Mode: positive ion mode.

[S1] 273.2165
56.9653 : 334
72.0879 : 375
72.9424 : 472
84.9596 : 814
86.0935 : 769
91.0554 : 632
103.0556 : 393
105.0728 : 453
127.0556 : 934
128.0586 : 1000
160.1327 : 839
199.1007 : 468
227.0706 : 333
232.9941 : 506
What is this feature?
Ranked ion formulas (unconfirmed): C14H29N2O3+ (30% of fragment height). RT = 16.9 min

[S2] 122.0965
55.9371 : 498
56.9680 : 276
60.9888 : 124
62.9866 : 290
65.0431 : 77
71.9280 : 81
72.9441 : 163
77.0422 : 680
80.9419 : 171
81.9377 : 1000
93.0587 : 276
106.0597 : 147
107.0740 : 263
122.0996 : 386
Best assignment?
Likely formula C8H11N ([M+H]+, ion C8H12N+). Some main peaks are unassigned, so the spectrum may be mixed. RT = 16.2 min

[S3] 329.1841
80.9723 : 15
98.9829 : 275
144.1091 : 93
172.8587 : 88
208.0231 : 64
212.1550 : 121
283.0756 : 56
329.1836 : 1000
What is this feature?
Ion formula C17H26N2NaO3+; adduct and structure open. This ion alone may not settle the call. RT = 16.6 min

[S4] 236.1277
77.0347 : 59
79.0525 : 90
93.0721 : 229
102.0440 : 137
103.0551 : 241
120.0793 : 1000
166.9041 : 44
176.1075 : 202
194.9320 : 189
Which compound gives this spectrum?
Ion formula probably C13H18NO3+. The call may need more than this one scan. (p = 0.76). RT = 16.9 min.
Fragment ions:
  m/z 103.0551 C8H7+
  m/z 176.1075 C11H14NO+ (C2H4O2 lost)
Ranked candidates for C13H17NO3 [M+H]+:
  2-(2-methylpropanoylamino)-3-phenylpropanoic acid, CC(C)C(=O)NC(Cc1ccccc1)C(=O)O 0.34
  not listed 0.66

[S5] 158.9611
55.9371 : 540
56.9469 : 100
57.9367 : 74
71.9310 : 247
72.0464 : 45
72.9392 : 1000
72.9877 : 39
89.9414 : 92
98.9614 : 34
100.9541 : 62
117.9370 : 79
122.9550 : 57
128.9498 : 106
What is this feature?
Likely inorganic or metal-containing ion. (p = 0.80). RT = 15.8 min

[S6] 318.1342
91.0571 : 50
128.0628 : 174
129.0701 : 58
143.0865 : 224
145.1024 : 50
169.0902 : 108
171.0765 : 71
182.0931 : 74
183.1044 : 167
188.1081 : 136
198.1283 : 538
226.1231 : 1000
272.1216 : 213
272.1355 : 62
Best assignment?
Likely formula C17H19NO5 ([M+H]+, ion C17H20NO5+). (p = 0.84). RT = 16.3 min.
Fragment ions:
  m/z 128.0628 C10H8+•
  m/z 129.0701 C10H9+
  m/z 143.0865 C11H11+
  m/z 145.1024 C11H13+
  m/z 183.1044 C13H13N+•
  m/z 188.1081 C12H14NO+
  m/z 198.1283 C14H16N+
  m/z 226.1231 C15H16NO+ (C2H4O4 lost)

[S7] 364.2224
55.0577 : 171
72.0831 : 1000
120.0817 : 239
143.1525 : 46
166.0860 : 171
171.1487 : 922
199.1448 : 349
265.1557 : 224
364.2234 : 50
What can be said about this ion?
Ion formula C19H30N3O4+; adduct and structure open. Likely class: Polypeptides. (p = 1.00). RT = 15.9 min.
Fragment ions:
  m/z 120.0817 C8H10N+
  m/z 166.0860 C9H12NO2+
  m/z 171.1487 C9H19N2O+
  m/z 199.1448 C10H19N2O2+
  m/z 265.1557 C14H21N2O3+ (C5H9NO lost)
  m/z 364.2234 C19H30N3O4+ (precursor)

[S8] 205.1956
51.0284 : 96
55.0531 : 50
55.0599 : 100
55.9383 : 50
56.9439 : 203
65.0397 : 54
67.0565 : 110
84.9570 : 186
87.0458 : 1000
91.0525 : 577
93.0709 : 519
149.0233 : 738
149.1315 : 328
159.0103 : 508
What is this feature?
Ion formula probably C15H25+. The call may need more than this one scan. Some main peaks are unassigned, so the spectrum may be mixed. RT = 16.1 min

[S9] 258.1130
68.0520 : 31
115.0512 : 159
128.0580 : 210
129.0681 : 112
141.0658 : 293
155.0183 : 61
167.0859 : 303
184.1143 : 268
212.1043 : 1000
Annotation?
Ion formula probably C15H16NO3+. RT = 16.4 min

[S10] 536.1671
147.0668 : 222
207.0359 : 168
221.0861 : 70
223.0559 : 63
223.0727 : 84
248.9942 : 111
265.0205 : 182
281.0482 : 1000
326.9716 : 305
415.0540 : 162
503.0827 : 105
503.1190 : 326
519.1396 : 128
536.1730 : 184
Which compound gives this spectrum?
Likely siloxane background ion. (p = 0.95). RT = 16.2 min

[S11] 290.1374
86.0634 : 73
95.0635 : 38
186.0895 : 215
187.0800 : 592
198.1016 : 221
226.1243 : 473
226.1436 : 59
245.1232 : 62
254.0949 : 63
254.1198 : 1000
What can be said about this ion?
Ion formula probably C16H20NO4+. (p = 0.51). RT = 15.9 min.
Fragment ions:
  m/z 226.1243 C15H16NO+ (CH2O2 + H2O lost)
  m/z 254.1198 C16H16NO2+ (2 H2O lost)
Ranked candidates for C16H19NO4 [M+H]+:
  O=C1NCCc2ccc(C(O)C3CCCC3C(=O)O)cc21 0.11
  not listed 0.89

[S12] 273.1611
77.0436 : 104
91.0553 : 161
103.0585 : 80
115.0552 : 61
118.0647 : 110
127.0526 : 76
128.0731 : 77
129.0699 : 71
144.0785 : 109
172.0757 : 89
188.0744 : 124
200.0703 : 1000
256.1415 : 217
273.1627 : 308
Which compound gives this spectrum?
Small ions: 129.0699 C10H9+, 118.0647 C8H8N+, 115.0552 C9H7+, 91.0553 C7H7+. Possible markers: 91.0553 (benzyl or tropylium). Ranked ion formulas (unconfirmed): C16H21N2O2+ (50% of fragment height). RT = 16.2 min

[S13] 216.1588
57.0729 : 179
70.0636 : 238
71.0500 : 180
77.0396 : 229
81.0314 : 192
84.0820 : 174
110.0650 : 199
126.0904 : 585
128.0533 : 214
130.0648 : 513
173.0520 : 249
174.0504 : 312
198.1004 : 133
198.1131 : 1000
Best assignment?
Likely formula C11H21NO3 ([M+H]+, ion C11H22NO3+). Some main peaks are unassigned, so the spectrum may be mixed. RT = 16.9 min

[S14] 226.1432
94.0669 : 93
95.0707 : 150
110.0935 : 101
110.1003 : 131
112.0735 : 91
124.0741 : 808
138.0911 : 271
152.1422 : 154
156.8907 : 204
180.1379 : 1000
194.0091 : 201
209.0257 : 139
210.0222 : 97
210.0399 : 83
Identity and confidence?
Ion formula probably C12H20NO3+. The call may need more than this one scan. Some main peaks are unassigned, so the spectrum may be mixed. RT = 16.5 min

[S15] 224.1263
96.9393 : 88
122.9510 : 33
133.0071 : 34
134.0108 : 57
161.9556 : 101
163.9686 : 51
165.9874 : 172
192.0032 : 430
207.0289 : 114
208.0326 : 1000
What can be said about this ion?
Ion formula C10H19NNaO3+; adduct and structure open. This ion alone may not settle the call. Some main peaks are unassigned, so the spectrum may be mixed. RT = 15.8 min

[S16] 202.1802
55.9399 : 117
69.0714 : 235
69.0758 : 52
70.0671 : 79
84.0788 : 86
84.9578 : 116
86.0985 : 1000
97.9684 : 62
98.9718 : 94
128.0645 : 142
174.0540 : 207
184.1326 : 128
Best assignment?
Ion formula probably C11H24NO2+. The call may need more than this one scan. Some main peaks are unassigned, so the spectrum may be mixed. RT = 16.5 min

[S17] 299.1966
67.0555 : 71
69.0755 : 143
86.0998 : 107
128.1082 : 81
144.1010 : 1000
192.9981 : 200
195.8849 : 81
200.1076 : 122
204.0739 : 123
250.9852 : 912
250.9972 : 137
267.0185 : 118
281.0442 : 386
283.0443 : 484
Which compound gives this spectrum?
Ion formula probably C15H27N2O4+. Some main peaks are unassigned, so the spectrum may be mixed. RT = 16.6 min

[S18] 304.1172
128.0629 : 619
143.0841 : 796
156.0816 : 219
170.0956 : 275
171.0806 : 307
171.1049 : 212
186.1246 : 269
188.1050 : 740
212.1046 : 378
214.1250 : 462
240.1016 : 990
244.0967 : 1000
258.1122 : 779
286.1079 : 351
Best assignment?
Likely formula C16H17NO5 ([M+H]+, ion C16H18NO5+). (p = 0.83). RT = 15.9 min.
Fragment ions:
  m/z 128.0629 C10H8+•
  m/z 156.0816 C11H10N+
  m/z 170.0956 C12H12N+
  m/z 171.0806 C12H11O+
  m/z 171.1049 C12H13N+•
  m/z 240.1016 C15H14NO2+ (CH2O2 + H2O lost)
  m/z 244.0967 C14H14NO3+ (C2H4O2 lost)
  m/z 258.1122 C15H16NO3+ (CH2O2 lost)
  m/z 286.1079 C16H16NO4+ (H2O lost)

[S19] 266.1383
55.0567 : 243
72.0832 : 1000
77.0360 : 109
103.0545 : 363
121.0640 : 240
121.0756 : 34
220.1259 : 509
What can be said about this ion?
Ion formula C14H20NO4+; adduct and structure open. A better scan would help confirm this. Some main peaks are unassigned, so the spectrum may be mixed. RT = 16.8 min

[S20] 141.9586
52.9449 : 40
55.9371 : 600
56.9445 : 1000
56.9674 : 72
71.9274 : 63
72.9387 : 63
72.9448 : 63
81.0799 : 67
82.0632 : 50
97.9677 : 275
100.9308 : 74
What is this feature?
Likely inorganic or metal-containing ion. (p = 0.80). RT = 16.0 min

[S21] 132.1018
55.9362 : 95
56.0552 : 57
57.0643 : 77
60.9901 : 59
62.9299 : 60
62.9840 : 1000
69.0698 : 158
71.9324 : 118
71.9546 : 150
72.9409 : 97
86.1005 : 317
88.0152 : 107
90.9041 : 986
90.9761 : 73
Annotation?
Ion formula C6H14NO2+; adduct and structure open. Some main peaks are unassigned, so the spectrum may be mixed. RT = 16.0 min

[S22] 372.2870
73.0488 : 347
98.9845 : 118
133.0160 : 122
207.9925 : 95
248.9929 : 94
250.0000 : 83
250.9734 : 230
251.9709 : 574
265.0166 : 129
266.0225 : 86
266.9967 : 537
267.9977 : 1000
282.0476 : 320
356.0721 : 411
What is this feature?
Ion formula probably C19H38N3O4+. Some main peaks are unassigned, so the spectrum may be mixed. RT = 16.6 min

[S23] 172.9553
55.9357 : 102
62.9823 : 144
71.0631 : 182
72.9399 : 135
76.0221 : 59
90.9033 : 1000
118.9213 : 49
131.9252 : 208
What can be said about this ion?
Likely inorganic or metal-containing ion. (p = 0.80). RT = 17.1 min

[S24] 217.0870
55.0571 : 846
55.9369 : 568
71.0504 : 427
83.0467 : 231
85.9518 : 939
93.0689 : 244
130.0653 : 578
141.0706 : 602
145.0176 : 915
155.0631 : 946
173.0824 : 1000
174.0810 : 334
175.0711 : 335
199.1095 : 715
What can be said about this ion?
Precursor loses HNCO to 174.0810. Small ions: 141.0706 C11H9+, 71.0504 C4H7O+. RT = 16.5 min

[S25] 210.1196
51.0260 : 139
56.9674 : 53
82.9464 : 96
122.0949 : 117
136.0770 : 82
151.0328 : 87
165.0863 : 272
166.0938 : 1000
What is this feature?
Ion formula probably C12H17O3+. The selected precursor is its M+1 isotope peak. RT = 16.3 min

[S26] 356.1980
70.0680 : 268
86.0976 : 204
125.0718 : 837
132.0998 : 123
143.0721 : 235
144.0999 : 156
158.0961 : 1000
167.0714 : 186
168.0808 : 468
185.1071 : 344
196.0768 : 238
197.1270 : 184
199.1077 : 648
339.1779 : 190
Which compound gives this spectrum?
Small ions: 125.0718 C6H9N2O+, 86.0976 C5H12N+. RT = 16.3 min

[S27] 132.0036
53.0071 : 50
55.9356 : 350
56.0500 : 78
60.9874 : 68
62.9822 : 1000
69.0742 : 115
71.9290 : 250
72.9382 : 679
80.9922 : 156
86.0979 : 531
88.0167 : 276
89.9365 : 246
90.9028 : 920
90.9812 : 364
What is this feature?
Likely inorganic or metal-containing ion. (p = 0.80). RT = 16.1 min

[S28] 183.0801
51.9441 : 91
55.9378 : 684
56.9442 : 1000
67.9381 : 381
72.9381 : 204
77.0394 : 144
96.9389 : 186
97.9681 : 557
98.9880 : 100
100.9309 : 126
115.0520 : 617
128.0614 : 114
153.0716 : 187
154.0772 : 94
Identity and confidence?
Ion formula probably C13H11O+. May be an in-source fragment. Some main peaks are unassigned, so the spectrum may be mixed. RT = 17.1 min

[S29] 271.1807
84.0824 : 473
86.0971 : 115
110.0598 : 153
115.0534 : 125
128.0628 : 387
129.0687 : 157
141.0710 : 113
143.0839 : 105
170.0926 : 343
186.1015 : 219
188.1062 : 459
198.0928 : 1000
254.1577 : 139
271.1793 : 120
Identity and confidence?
Ion formula probably C17H23N2O+. (p = 0.87). RT = 17.0 min.
Fragment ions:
  m/z 86.0971 C5H12N+
  m/z 110.0598 C6H8NO+
  m/z 115.0534 C9H7+
  m/z 128.0628 C10H8+•
  m/z 141.0710 C11H9+
  m/z 188.1062 C12H14NO+ (C5H9N lost)
  m/z 198.0928 C13H12NO+ (C4H11N lost)
  m/z 271.1793 C17H23N2O+ (precursor)
Ranked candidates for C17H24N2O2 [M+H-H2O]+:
  Phenglutarimide, CCN(CC)CCC1(c2ccccc2)CCC(=O)NC1=O 0.23
  not listed 0.77

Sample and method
Source given for the study: vinegar
MS platform: Agilent 5977B,  TripleTOF5600
Material: commercial vinegar
Study: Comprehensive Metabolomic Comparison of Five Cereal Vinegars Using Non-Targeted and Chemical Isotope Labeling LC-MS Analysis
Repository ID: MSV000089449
